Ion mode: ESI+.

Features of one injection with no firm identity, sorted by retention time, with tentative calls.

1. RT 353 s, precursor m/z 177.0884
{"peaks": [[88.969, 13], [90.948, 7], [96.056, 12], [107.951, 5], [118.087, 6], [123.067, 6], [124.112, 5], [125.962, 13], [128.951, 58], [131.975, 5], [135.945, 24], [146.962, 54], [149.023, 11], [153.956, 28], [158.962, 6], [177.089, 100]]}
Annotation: Reads as inorganic or metal-containing ion. Estimated probability 0.80.

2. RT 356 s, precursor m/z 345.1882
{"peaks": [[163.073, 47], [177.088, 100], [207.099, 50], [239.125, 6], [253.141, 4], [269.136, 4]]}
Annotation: Ion formula probably C13H25N6O5+. This ion alone may not settle the call. Estimated probability 0.84.
Assigned peaks: 207.099: C7H15N2O5+; 239.125: C9H15N6O2+; 269.136: C10H17N6O3+

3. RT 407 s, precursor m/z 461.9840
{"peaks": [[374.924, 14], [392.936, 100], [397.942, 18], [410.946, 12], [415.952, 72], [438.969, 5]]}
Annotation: Reads as inorganic or metal-containing ion. Estimated probability 0.80.

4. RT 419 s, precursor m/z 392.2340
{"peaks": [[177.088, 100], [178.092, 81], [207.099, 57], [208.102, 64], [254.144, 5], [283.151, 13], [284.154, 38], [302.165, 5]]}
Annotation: Ion formula probably C15H31N6O6+. What was isolated is the M+1 isotope of that ion.

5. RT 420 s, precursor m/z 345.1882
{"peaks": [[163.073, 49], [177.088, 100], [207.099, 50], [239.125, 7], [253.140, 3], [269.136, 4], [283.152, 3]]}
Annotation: Ion formula probably C13H25N6O5+. This ion alone may not settle the call. Estimated probability 0.80.
Assigned peaks: 207.099: C7H15N2O5+; 239.125: C9H15N6O2+; 269.136: C10H17N6O3+

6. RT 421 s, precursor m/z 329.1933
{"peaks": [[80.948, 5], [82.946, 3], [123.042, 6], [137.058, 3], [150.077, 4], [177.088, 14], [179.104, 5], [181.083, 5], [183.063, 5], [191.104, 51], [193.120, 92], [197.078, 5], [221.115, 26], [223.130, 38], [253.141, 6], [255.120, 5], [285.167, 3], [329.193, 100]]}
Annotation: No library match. No formula scored well.

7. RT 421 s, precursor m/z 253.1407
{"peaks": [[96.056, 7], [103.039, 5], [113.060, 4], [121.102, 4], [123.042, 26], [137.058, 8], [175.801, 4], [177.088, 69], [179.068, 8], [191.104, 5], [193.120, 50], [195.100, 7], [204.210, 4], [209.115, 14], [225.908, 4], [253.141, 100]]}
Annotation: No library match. No formula scored well. Precursor loses C2H4O2 to 193.120. Small ions: 103.039 C4H7O3+, 96.056 C4H6N3+.

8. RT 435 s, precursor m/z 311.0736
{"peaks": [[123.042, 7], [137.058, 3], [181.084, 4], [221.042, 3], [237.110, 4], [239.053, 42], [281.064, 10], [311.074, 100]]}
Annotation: Likely formula C12H16O8 ([M+Na]+, ion C12H16NaO8+). Estimated probability 0.87.
Assigned peaks: 123.042: C5H8NaO2+; 137.058: C6H10NaO2+; 181.084: C8H14NaO3+; 221.042: C9H10NaO5+; 239.053: C9H12NaO6+; 281.064: C11H14NaO7+; 311.074: precursor

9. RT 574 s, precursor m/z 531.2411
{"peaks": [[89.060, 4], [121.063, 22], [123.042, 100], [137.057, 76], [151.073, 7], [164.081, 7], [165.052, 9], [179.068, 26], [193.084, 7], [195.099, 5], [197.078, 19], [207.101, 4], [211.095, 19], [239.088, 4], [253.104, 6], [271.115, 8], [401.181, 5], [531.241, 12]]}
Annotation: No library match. No formula scored well.

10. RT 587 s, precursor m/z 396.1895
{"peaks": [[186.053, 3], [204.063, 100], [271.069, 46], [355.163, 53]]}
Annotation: Ion formula probably C20H27N3NaO4+. Estimated probability 0.58.
Assigned peaks: 204.063: C9H11NNaO3+; 355.163: C18H24N2NaO4+

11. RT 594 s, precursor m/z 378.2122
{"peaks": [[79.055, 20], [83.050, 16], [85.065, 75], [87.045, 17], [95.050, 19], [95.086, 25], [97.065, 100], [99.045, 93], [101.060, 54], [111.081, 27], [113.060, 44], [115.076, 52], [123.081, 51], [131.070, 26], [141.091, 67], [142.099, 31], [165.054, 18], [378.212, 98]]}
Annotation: Composition C17H32NO8+; not identified further. This scan alone may not settle the call. Estimated probability 0.93.
Structure candidates for C17H28O8 [M+NH4]+, most likely first: C(OCC(COCC1CO1)(COCC1CO1)COCC1CO1)C1CO1 0.20; something else 0.80
Assigned peaks: 79.055: C6H7+; 83.050: C5H7O+; 85.065: C5H9O+; 87.045: C4H7O2+; 95.050: C6H7O+; 95.086: C7H11+; 97.065: C6H9O+; 99.045: C5H7O2+; 101.060: C5H9O2+; 111.081: C7H11O+; 113.060: C6H9O2+; 115.076: C6H11O2+; 123.081: C8H11O+; 131.070: C6H11O3+; 141.091: C8H13O2+; 165.054: C9H9O3+; 378.212: precursor

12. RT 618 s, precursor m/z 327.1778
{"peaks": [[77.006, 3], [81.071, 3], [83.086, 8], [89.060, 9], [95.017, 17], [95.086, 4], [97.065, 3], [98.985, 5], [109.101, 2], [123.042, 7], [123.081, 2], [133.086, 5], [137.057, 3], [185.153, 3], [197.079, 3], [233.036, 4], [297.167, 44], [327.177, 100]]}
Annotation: Composition C15H28NaO6+; not identified further. This ion alone may not settle the call.

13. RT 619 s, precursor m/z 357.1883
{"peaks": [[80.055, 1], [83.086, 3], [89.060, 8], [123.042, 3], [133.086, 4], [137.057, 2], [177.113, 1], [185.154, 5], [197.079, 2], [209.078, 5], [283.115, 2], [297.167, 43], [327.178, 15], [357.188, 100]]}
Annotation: Ion formula probably C16H30NaO7+. Estimated probability 0.84.
Assigned peaks: 83.086: C6H11+; 89.060: C4H9O2+; 123.042: C5H8NaO2+; 133.086: C6H13O3+; 137.057: C6H10NaO2+; 185.154: C11H21O2+; 197.079: C8H14NaO4+; 209.078: C9H14NaO4+; 297.167: C14H26NaO5+; 327.178: C15H28NaO6+; 357.188: precursor

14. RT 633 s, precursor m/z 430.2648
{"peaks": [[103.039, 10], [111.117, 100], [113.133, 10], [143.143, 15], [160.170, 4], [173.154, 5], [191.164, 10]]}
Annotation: Ion formula probably C18H40NO10+. This ion alone may not settle the call. Estimated probability 0.86.
Assigned peaks: 103.039: C4H7O3+; 111.117: C8H15+; 113.133: C8H17+; 143.143: C9H19O+; 160.170: C9H22NO+; 173.154: C10H21O2+; 191.164: C10H23O3+

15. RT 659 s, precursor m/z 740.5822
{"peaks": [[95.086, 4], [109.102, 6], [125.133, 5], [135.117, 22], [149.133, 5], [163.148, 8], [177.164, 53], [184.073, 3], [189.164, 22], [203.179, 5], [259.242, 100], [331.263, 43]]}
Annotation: Likely formula C46H74O6 ([M+NH4]+, ion C46H78NO6+). Estimated probability 0.82.
Structure candidates for C46H74O6 [M+NH4]+, most likely first: CC(C)C1CCC2C(=CCC3C(C)(C(=O)OCCOCCOCCOC(=O)C4(C)CCCC5(C)C6CCC(C(C)C)CC6=CCC45)CCCC23C)C1 (in silico) 0.11; something else 0.89
Assigned peaks: 109.102: C8H13+; 125.133: C9H17+; 135.117: C10H15+; 149.133: C11H17+; 163.148: C12H19+; 177.164: C13H21+; 189.164: C14H21+; 203.179: C15H23+; 259.242: C19H31+

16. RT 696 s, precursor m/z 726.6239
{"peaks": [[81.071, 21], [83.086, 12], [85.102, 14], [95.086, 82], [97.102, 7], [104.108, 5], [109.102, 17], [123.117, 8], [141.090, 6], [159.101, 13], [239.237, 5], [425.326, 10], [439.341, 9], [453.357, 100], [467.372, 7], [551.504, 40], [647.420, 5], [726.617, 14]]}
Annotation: Composition C43H84NO7+; not identified further. Class: Glycerolipids. Estimated probability 0.98.
Assigned peaks: 81.071: C6H9+; 83.086: C6H11+; 85.102: C6H13+; 95.086: C7H11+; 97.102: C7H13+; 109.102: C8H13+; 123.117: C9H15+; 159.101: C8H15O3+; 239.237: C16H31O+; 551.504: C35H67O4+

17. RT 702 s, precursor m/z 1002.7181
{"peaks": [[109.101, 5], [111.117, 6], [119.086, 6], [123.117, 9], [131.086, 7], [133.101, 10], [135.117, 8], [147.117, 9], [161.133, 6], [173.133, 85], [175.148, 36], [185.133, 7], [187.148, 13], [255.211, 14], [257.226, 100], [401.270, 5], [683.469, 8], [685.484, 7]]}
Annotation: Ion formula probably C65H96NO7+. Estimated probability 0.56.
Assigned peaks: 109.101: C8H13+; 111.117: C8H15+; 119.086: C9H11+; 123.117: C9H15+; 131.086: C10H11+; 133.101: C10H13+; 135.117: C10H15+; 147.117: C11H15+; 161.133: C12H17+; 173.133: C13H17+; 175.148: C13H19+; 185.133: C14H17+; 187.148: C14H19+; 255.211: C19H27+; 257.226: C19H29+; 401.270: C25H37O4+; 683.469: C45H63O5+; 685.484: C45H65O5+

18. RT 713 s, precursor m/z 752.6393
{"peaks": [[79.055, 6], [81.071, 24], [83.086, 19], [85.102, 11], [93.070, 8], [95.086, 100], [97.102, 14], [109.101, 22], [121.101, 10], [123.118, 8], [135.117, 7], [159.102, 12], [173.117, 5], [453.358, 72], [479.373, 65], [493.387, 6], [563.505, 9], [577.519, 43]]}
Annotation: Ion formula probably C45H86NO7+.
Assigned peaks: 79.055: C6H7+; 81.071: C6H9+; 83.086: C6H11+; 85.102: C6H13+; 93.070: C7H9+; 95.086: C7H11+; 97.102: C7H13+; 109.101: C8H13+; 121.101: C9H13+; 123.118: C9H15+; 135.117: C10H15+; 159.102: C8H15O3+; 173.117: C9H17O3+; 453.358: C27H49O5+; 479.373: C29H51O5+; 563.505: C36H67O4+; 577.519: C37H69O4+

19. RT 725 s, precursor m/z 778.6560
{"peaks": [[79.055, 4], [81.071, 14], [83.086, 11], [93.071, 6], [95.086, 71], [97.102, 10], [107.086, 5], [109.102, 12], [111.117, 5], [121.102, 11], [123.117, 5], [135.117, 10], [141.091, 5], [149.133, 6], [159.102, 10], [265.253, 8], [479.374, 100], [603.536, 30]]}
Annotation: Ion formula probably C47H88NO7+.
Assigned peaks: 79.055: C6H7+; 81.071: C6H9+; 83.086: C6H11+; 93.071: C7H9+; 95.086: C7H11+; 97.102: C7H13+; 107.086: C8H11+; 109.102: C8H13+; 111.117: C8H15+; 121.102: C9H13+; 123.117: C9H15+; 135.117: C10H15+; 141.091: C8H13O2+; 149.133: C11H17+; 159.102: C8H15O3+; 265.253: C18H33O+; 479.374: C29H51O5+; 603.536: C39H71O4+

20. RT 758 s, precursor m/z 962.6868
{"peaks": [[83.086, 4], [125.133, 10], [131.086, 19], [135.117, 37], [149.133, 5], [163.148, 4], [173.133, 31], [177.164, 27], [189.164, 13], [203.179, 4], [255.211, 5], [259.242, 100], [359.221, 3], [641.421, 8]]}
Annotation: Ion formula probably C62H92NO7+. Estimated probability 0.51.
Assigned peaks: 125.133: C9H17+; 131.086: C10H11+; 135.117: C10H15+; 149.133: C11H17+; 173.133: C13H17+; 177.164: C13H21+; 189.164: C14H21+; 255.211: C19H27+; 259.242: C19H31+; 641.421: C42H57O5+

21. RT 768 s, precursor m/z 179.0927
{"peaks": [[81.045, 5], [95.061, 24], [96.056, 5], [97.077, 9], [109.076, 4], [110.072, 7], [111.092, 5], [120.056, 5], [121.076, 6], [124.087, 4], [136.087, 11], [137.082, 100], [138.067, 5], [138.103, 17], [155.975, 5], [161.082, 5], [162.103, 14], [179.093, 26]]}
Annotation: Likely formula C8H10N4O ([M+H]+, ion C8H11N4O+). Estimated probability 0.82.
Assigned peaks: 81.045: C4H5N2+; 95.061: C5H7N2+; 96.056: C4H6N3+; 97.077: C5H9N2+; 110.072: C5H8N3+; 111.092: C6H11N2+; 120.056: C6H6N3+; 121.076: C7H9N2+; 124.087: C6H10N3+; 136.087: C7H10N3+; 137.082: C6H9N4+; 138.067: C6H8N3O+; 161.082: C8H9N4+; 179.093: precursor

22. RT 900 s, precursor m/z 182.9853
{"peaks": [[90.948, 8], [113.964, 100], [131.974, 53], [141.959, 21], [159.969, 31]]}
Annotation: Reads as inorganic or metal-containing ion. Estimated probability 0.80.
